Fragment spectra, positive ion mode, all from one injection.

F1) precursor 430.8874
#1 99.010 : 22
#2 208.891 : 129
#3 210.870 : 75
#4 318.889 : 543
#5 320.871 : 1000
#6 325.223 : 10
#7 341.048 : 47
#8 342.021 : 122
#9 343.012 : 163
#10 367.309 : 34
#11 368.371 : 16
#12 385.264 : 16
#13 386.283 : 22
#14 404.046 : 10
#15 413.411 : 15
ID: Likely inorganic or metal-containing ion. (p = 0.80). RT 5 s.

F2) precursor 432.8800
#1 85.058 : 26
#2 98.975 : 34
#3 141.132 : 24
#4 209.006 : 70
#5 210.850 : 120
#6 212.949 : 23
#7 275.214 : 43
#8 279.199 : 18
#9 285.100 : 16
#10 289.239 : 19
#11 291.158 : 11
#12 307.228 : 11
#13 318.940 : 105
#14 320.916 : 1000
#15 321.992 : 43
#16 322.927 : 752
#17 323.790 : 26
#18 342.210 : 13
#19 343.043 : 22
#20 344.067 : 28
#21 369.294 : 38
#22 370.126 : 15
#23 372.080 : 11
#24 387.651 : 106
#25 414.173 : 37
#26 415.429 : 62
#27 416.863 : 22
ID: Best ion formula, uncertain: C15H7BrNaO5S2+. RT 9 s.

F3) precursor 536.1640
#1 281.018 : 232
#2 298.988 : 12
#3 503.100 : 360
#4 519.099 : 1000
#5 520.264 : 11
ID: Likely siloxane background ion. A better scan would help confirm this. (p = 0.93). RT 4 s.

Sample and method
Organism or sample type: Mus musculus
MS platform: LTQ Orbitrap Velos
Preparation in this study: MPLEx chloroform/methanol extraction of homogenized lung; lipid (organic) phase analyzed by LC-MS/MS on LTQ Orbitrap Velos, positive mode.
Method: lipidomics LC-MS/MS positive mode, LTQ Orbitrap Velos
Material: lung
Time: 4 days
Treatment: mock infection (PBS)
Dataset: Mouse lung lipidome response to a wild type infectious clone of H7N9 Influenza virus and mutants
Tags: omics, lipidomics, H7N9
